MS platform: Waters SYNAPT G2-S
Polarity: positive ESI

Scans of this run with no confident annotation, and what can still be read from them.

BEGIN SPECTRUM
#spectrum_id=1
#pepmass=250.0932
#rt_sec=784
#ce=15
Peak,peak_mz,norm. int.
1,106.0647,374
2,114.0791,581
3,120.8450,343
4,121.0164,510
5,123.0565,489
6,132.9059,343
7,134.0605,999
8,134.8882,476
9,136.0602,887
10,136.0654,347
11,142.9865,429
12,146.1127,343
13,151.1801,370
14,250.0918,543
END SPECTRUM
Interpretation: Ion formula C10H12N5O3+; adduct and structure open. Possibly formed in the source. Some main peaks are unassigned, so the spectrum may be mixed.

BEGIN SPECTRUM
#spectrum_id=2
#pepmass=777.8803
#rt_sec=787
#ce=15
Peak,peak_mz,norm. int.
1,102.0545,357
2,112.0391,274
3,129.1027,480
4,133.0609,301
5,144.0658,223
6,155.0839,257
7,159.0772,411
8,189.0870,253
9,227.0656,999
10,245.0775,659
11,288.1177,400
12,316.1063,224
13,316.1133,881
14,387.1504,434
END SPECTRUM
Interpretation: Low-mass fragments fit 144.0658 C6H10NO3+, 129.1027 C6H13N2O+, 112.0391 C5H6NO2+, 102.0545 C4H8NO2+. The spectrum may be mixed.

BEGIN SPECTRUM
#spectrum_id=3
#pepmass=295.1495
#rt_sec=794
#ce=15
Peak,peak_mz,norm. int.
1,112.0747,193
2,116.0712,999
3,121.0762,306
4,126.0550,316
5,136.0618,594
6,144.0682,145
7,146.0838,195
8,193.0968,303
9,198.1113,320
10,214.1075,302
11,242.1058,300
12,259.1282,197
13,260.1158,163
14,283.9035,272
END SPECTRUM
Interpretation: Ion formula probably C11H23N2O7+. This scan alone may not settle the call. Estimated probability 0.78.
Possible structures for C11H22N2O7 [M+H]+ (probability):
  NC(CCCNCC1(O)OCC(O)C(O)C1O)C(=O)O (0.04)
  NC(CCCNCC1(O)OC(CO)C(O)C1O)C(=O)O (in silico) (0.03)
  NC(CCCNCC(=O)C(O)C(O)C(O)CO)C(=O)O (in silico) (0.03)
  something else (0.90)

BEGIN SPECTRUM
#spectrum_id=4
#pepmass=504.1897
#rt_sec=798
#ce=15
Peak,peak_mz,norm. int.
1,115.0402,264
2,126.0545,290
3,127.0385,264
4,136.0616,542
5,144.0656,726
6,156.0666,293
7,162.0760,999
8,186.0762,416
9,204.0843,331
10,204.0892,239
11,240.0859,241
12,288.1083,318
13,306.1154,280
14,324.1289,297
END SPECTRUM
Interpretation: Neutral losses: C6H12O6 to 324.1289. Low-mass fragments fit 144.0656 C6H10NO3+.

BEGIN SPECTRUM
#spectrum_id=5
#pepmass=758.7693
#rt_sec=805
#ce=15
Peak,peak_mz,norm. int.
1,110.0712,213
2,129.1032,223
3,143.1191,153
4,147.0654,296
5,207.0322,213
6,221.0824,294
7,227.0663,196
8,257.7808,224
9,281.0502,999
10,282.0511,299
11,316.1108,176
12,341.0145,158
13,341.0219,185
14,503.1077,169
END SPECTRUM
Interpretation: Low-mass fragments fit 129.1032 C6H13N2O+, 110.0712 C5H8N3+. Often a marker: 110.0712 (histidine immonium); isomers are possible. The spectrum may be mixed.

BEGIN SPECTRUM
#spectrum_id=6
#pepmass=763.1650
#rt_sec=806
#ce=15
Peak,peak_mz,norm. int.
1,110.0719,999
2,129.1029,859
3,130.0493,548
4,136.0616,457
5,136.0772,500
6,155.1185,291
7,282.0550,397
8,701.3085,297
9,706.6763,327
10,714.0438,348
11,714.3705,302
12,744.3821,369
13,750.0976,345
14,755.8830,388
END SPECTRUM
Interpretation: Low-mass fragments fit 155.1185 C8H15N2O+, 130.0493 C5H8NO3+, 129.1029 C6H13N2O+. The spectrum may be mixed.

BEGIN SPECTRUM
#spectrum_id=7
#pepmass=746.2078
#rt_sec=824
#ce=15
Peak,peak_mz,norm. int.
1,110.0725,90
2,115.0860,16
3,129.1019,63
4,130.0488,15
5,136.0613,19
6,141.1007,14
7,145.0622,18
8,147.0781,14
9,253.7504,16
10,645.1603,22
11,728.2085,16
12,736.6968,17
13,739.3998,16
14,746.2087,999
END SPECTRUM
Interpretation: Low-mass fragments fit 115.0860 C5H11N2O+. The spectrum may be mixed.

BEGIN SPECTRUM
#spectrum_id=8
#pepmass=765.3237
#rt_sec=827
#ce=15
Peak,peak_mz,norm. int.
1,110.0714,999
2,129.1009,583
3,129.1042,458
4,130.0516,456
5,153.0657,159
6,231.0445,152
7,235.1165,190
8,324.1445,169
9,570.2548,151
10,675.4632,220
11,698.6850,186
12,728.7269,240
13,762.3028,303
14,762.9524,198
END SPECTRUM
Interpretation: Unknown. The spectrum may be mixed.

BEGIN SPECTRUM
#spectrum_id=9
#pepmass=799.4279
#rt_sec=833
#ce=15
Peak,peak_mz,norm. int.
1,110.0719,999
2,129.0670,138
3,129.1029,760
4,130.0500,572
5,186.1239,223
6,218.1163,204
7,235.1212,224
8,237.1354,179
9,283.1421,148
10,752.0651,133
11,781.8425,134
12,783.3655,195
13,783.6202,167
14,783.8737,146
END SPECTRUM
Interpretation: Low-mass fragments fit 130.0500 C5H8NO3+, 129.1029 C6H13N2O+. The spectrum may be mixed.

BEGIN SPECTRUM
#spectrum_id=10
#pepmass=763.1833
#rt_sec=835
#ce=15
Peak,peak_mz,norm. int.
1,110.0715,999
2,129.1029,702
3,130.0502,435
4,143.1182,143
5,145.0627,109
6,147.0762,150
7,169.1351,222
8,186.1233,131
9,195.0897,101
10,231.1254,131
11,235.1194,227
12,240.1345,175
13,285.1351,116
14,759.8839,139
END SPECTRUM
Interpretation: Low-mass fragments fit 147.0762 C5H11N2O3+, 143.1182 C7H15N2O+, 130.0502 C5H8NO3+, 129.1029 C6H13N2O+. The spectrum may be mixed.

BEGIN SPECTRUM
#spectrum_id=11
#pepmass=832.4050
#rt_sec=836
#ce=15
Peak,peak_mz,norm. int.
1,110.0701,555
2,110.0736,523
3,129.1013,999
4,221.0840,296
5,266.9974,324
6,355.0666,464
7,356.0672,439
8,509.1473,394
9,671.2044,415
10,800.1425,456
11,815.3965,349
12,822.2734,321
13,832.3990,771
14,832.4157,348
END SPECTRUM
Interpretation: Unknown. The spectrum may be mixed.

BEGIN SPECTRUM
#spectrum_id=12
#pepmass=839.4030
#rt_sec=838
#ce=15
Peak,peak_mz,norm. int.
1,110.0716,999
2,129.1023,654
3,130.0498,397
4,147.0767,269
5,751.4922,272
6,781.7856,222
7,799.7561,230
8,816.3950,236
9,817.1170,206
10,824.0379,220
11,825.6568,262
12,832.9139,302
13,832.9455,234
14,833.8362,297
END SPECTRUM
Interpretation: Low-mass fragments fit 147.0767 C5H11N2O3+, 130.0498 C5H8NO3+. The spectrum may be mixed.

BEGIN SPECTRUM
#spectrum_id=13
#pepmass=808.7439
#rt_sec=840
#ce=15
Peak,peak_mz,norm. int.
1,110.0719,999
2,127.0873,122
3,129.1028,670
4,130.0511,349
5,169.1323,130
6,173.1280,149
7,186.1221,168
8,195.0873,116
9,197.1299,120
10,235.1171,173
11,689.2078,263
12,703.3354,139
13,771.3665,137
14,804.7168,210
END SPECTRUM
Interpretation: Low-mass fragments fit 129.1028 C6H13N2O+, 127.0873 C6H11N2O+. The spectrum may be mixed.

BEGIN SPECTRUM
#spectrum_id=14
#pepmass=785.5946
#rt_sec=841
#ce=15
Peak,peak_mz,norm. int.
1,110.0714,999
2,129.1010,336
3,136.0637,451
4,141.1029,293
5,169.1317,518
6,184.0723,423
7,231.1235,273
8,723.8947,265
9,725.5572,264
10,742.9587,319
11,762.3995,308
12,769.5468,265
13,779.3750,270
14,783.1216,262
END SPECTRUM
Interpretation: Low-mass fragments fit 141.1029 C7H13N2O+. The spectrum may be mixed.

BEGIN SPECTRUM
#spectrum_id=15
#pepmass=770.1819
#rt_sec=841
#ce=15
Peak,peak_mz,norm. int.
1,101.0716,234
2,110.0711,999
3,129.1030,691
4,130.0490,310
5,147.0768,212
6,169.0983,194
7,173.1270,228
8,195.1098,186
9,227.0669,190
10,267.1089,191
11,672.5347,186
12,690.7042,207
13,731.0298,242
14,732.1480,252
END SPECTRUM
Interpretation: Low-mass fragments fit 129.1030 C6H13N2O+, 110.0711 C5H8N3+, 101.0716 C4H9N2O+. Often a marker: 110.0711 (histidine immonium); isomers are possible. The spectrum may be mixed.

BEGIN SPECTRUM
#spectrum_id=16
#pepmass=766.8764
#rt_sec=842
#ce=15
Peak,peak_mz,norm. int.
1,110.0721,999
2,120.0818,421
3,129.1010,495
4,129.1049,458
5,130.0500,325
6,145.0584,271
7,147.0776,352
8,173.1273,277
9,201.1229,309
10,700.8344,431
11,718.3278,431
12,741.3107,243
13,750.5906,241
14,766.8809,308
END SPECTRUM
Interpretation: Low-mass fragments fit 130.0500 C5H8NO3+, 120.0818 C8H10N+. Often a marker: 120.0818 (phenylalanine immonium); isomers are possible. The spectrum may be mixed.

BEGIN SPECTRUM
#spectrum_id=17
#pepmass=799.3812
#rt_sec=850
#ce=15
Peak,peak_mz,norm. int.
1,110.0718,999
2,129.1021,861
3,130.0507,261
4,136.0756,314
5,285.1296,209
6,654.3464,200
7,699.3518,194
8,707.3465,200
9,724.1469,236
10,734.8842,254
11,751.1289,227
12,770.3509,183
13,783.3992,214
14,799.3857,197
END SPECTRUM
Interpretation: Low-mass fragments fit 130.0507 C5H8NO3+. The spectrum may be mixed.

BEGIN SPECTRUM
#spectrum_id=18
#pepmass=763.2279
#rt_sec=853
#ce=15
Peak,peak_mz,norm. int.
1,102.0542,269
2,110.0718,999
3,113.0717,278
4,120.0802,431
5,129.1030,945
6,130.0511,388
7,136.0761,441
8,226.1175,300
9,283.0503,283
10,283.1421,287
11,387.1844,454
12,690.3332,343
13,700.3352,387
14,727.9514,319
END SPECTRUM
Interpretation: Low-mass fragments fit 136.0761 C8H10NO+, 129.1030 C6H13N2O+, 120.0802 C8H10N+, 113.0717 C5H9N2O+, 102.0542 C4H8NO2+. Often a marker: 136.0761 (tyrosine immonium), 120.0802 (phenylalanine immonium); isomers are possible. The spectrum may be mixed.

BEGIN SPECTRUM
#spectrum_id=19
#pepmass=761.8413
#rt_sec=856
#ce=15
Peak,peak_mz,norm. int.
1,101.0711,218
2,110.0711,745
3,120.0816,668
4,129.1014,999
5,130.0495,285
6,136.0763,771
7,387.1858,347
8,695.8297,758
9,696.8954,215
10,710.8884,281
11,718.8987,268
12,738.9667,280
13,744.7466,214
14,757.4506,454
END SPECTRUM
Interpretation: Low-mass fragments fit 136.0763 C8H10NO+, 130.0495 C5H8NO3+, 120.0816 C8H10N+, 110.0711 C5H8N3+, 101.0711 C4H9N2O+. Often a marker: 136.0763 (tyrosine immonium), 120.0816 (phenylalanine immonium), 110.0711 (histidine immonium); isomers are possible. The spectrum may be mixed.

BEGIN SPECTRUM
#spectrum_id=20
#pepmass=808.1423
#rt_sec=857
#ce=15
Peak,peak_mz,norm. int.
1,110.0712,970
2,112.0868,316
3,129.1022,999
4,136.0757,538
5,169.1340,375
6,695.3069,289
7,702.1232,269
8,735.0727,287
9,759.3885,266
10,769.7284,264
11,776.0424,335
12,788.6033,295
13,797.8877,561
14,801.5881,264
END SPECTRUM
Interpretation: Low-mass fragments fit 169.1340 C9H17N2O+, 112.0868 C5H10N3+, 110.0712 C5H8N3+. Often a marker: 110.0712 (histidine immonium); isomers are possible. The spectrum may be mixed.

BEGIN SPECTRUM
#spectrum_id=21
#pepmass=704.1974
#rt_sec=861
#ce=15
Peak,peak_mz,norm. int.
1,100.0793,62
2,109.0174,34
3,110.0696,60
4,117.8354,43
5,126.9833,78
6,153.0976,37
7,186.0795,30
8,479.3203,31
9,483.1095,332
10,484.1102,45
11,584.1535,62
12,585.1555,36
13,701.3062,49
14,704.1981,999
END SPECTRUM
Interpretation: No confident match or formula. The spectrum may be mixed.

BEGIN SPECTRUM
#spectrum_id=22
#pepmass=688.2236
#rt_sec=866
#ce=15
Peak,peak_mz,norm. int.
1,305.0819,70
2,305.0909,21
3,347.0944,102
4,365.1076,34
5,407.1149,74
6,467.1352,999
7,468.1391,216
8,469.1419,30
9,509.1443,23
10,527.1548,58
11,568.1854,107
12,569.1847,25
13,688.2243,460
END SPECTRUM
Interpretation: Ion formula probably C24H43NNaO20+. Another ion of the same compound would help confirm this. Estimated probability 0.52. The spectrum may be mixed.

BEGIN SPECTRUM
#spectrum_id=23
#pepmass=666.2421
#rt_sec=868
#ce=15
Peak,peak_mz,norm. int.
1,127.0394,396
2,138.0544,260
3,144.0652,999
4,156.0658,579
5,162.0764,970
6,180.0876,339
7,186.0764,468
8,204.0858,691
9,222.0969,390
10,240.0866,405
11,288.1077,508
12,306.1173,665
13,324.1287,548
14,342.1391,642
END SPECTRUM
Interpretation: Assigned ions: 342.1391 C12H24NO10+, 306.1173 C12H20NO8+, 204.0858 C8H14NO5+, 162.0764 C6H12NO4+, 156.0658 C7H10NO3+, 144.0652 C6H10NO3+. Ion formula probably C24H44NO20+. Estimated probability 0.63.

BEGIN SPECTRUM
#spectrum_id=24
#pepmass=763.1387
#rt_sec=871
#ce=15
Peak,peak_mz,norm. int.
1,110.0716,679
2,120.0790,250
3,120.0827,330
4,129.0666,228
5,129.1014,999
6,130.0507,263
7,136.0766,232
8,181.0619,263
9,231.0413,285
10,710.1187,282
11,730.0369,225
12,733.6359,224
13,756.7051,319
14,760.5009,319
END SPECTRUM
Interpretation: Low-mass fragments fit 136.0766 C8H10NO+, 130.0507 C5H8NO3+. Often a marker: 136.0766 (tyrosine immonium); isomers are possible. The spectrum may be mixed.

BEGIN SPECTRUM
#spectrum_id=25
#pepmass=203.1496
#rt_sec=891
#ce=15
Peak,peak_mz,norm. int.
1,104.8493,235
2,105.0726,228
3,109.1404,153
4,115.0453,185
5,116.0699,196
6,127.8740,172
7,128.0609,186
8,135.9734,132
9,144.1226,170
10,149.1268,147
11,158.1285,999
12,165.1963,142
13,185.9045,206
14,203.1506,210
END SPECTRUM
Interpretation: Ion formula C8H19N4O2+; adduct and structure open. This scan alone may not settle the call. Some main peaks are unassigned, so the spectrum may be mixed.

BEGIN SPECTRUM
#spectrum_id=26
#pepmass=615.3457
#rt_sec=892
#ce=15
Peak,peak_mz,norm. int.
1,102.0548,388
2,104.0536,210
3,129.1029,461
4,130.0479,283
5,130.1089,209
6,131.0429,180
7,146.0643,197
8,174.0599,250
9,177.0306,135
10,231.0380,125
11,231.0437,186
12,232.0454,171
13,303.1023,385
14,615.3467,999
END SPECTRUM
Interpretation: Reads as multiply charged ion. Another ion of the same compound would help confirm this. Estimated probability 0.90. The spectrum may be mixed.

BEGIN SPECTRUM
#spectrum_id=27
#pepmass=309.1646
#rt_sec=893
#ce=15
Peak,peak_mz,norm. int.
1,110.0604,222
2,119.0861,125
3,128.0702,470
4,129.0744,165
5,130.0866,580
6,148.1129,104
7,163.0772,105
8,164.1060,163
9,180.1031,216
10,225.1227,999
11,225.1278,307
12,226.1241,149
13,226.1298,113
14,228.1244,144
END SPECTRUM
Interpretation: Main product ions: 225.1227 C11H17N2O3+, 130.0866 C6H12NO2+, 128.0702 C6H10NO2+, 110.0604 C6H8NO+. [M+H]+ of C12H24N2O7; best candidate, uncertain: fructosyl-lysine, NC(CCCCNCC(=O)C(O)C(O)C(O)CO)C(=O)O. Estimated probability 0.58.
Possible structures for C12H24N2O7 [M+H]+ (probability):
  fructosyl-lysine, NC(CCCCNCC(=O)C(O)C(O)C(O)CO)C(=O)O (0.58)
  something else (0.42)

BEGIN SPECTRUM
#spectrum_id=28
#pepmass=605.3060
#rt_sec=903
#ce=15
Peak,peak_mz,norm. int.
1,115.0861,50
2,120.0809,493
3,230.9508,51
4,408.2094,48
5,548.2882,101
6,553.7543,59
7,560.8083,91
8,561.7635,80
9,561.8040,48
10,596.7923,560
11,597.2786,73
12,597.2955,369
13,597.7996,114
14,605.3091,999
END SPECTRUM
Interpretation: Reads as multiply charged ion. Another ion of the same compound would help confirm this. Estimated probability 0.90.

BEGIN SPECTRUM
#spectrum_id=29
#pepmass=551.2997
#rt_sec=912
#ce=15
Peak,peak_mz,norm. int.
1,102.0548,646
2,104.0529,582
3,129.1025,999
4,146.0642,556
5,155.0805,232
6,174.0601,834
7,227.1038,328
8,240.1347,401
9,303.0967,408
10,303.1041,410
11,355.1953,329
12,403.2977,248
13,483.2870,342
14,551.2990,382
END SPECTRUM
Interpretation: Reads as multiply charged ion. Another ion of the same compound would help confirm this. Estimated probability 0.90.
